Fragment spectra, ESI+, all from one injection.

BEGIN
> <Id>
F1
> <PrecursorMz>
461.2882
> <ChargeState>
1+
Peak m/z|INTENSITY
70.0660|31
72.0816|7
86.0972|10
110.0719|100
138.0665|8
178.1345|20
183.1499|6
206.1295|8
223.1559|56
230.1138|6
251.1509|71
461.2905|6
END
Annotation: Low-mass fragments fit 138.0665 C6H8N3O+, 110.0719 C5H8N3+, 86.0972 C5H12N+. Formula candidates: C23H37N6O4+ (86% of fragment height). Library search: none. RT 536 s.

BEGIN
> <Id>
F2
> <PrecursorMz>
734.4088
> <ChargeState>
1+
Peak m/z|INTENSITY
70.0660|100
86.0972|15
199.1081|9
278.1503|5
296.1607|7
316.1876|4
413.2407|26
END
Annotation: Best ion formula, uncertain: C35H56N7O10+. (p = 0.59). RT 537 s.

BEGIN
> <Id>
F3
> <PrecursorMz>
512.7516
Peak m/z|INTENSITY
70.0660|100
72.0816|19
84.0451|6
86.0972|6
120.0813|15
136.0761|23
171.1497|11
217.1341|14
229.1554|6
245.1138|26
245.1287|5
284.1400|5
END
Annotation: Low-mass fragments fit 171.1497 C9H19N2O+, 136.0761 C8H10NO+, 120.0813 C8H10N+. Formula: undetermined. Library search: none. RT 537 s.

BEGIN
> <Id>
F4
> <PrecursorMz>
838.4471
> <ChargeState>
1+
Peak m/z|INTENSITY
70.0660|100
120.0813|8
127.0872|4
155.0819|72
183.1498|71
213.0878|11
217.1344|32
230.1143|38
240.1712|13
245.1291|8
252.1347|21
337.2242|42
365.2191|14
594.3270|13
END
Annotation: [M+H]+ of C41H59N9O10; a weak lead is CCC(C)C(NC(=O)C1CCCN1C(=O)CNC(=O)C1CCCN1C(=O)C(Cc1ccccc1)NC(=O)C1CCCN1)C(=O)N1CCCC1C(=O)NC(CC(N)=O)C(=O)O or something close to it. Class: Peptidomimetics. (p = 0.51). RT 538 s.
Structure candidates for C41H59N9O10 [M+H]+, most likely first: CCC(C)C(NC(=O)C1CCCN1C(=O)CNC(=O)C1CCCN1C(=O)C(Cc1ccccc1)NC(=O)C1CCCN1)C(=O)N1CCCC1C(=O)NC(CC(N)=O)C(=O)O (42%); CC(C)CC(NC(=O)C1CCCN1C(=O)CNC(=O)C1CCCN1C(=O)C(Cc1ccccc1)NC(=O)C1CCCN1)C(=O)N1CCCC1C(=O)NC(CC(N)=O)C(=O)O (in silico) (3%); none of these (55%)

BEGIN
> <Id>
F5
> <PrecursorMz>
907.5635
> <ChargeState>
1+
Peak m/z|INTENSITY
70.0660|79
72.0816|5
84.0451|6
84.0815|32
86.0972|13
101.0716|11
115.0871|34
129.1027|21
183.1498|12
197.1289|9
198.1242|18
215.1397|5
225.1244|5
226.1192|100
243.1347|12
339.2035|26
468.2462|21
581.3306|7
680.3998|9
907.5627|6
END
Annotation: C43H75N10O11+; most likely C43H74N10O11 as [M+H]+. No structure assigned. This scan alone may not settle the call. (p = 0.73). RT 538 s.

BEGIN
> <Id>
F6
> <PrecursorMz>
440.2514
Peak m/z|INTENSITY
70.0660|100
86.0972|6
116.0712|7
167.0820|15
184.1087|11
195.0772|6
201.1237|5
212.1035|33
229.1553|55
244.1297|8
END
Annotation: C20H34N5O6+; most likely C20H33N5O6 as [M+H]+. No structure assigned. This scan alone may not settle the call. (p = 0.93). RT 539 s.

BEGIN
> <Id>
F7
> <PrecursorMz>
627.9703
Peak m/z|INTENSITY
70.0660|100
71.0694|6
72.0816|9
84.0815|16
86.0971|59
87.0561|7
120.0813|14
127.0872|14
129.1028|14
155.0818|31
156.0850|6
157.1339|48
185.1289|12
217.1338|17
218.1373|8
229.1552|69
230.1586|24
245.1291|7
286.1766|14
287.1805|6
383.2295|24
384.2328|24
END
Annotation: Low-mass fragments fit 157.1339 C8H17N2O+, 155.0818 C7H11N2O2+, 86.0971 C5H12N+. Formula: undetermined. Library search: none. RT 540 s.

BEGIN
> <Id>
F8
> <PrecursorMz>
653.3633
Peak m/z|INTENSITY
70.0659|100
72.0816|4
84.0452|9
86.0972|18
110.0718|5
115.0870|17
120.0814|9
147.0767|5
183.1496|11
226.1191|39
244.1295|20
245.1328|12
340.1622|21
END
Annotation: C29H49N8O9+; most likely C29H48N8O9 as [M+H]+. No structure assigned. (p = 0.81). RT 540 s.

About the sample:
Source: Pseudomonas fluorescens
MS platform: Q Exactive
Study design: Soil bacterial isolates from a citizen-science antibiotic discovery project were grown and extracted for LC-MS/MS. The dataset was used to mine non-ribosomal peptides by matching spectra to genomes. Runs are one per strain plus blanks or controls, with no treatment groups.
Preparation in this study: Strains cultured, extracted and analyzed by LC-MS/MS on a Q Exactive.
This injection: strain: FW300-N2E3
Title: Tiny Earth JGI strains Batch 1
Accession: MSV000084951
